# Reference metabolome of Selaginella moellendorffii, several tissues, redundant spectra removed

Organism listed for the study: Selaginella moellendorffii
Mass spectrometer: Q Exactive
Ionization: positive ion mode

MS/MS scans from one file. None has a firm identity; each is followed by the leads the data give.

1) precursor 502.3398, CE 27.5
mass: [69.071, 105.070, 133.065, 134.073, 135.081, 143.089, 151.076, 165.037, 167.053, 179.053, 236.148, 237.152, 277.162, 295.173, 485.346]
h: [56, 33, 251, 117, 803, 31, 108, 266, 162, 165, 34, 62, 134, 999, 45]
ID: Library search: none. No confident formula. By mass alone: 135.081 C9H11O+, 69.071 C5H9+.

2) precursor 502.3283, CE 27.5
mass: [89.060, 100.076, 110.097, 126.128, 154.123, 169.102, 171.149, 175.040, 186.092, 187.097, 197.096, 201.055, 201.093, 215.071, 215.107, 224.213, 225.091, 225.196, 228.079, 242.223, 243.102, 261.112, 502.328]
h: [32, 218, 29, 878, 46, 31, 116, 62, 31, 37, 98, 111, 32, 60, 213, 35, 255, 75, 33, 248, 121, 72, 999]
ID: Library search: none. Ranked ion formulas (unconfirmed): C28H44N3O5+ (97% of fragment height). By mass alone: 171.149 C9H19N2O+, 154.123 C9H16NO+, 126.128 C8H16N+, 100.076 C5H10NO+.

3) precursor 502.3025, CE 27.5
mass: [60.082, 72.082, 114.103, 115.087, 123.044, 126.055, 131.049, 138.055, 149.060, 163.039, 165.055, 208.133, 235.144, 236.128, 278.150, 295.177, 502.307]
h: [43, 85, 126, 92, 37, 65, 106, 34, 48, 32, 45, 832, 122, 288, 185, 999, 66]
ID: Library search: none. Ranked ion formulas (unconfirmed): C26H40N5O5+ (90% of fragment height). By mass alone: 126.055 C6H8NO2+, 115.087 C5H11N2O+, 114.103 C5H12N3+.

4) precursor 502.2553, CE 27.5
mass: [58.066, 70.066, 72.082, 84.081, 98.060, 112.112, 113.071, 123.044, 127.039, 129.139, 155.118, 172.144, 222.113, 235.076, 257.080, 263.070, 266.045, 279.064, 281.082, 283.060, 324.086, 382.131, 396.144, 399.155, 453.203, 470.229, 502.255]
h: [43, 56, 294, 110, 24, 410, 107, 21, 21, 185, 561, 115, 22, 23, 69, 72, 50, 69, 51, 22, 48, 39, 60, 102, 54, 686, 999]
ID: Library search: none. Ranked ion formulas (unconfirmed): C26H36N3O7+ (73% of fragment height). Losses from the precursor: CH4O to 470.229. By mass alone: 172.144 C8H18N3O+, 155.118 C8H15N2O+, 129.139 C7H17N2+, 113.071 C5H9N2O+, 112.112 C7H14N+, 84.081 C5H10N+. Often a marker: 84.081 (lysine or pipecolate immonium); isomers are possible.

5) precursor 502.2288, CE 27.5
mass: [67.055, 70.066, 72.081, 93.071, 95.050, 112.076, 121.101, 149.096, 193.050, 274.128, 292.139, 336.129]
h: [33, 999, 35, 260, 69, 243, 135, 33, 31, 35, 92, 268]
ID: Best ion formula, uncertain: C23H36NO11+. Confidence 0.60.
Fragment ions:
- 336.129 C13H22NO9+
- 292.139 C12H22NO7+
- 121.101 C9H13+
- 112.076 C6H10NO+
- 95.050 C6H7O+
- 93.071 C7H9+
- 70.066 C4H8N+

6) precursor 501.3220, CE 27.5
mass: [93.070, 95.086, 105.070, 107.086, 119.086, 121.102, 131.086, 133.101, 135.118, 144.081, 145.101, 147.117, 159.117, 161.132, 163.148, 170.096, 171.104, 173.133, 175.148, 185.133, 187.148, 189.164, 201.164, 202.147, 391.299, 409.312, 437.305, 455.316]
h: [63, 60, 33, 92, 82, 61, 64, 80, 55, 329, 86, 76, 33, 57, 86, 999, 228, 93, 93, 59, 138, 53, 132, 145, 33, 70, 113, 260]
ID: Best ion formula, uncertain: C30H45O6+. Some main peaks are unassigned, so the spectrum may be mixed.

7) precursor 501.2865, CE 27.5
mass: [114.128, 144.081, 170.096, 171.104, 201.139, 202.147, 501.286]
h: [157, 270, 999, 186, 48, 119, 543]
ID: Best ion formula, uncertain: C30H37N4O3+. Confidence 0.52.
Fragment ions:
- 501.286 C30H37N4O3+ (precursor)
- 202.147 C13H18N2+•
- 201.139 C13H17N2+
- 171.104 C12H13N+•
- 170.096 C12H12N+
- 144.081 C10H10N+
- 114.128 C7H16N+

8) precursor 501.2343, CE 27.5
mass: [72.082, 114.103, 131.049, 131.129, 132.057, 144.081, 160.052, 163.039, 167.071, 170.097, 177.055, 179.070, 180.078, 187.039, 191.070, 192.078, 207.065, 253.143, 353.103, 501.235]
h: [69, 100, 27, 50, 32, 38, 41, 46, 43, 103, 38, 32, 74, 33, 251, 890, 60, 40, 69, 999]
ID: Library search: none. Ranked ion formulas (unconfirmed): C25H33N4O7+ (95% of fragment height). By mass alone: 170.097 C12H12N+, 131.129 C5H15N4+, 114.103 C5H12N3+.
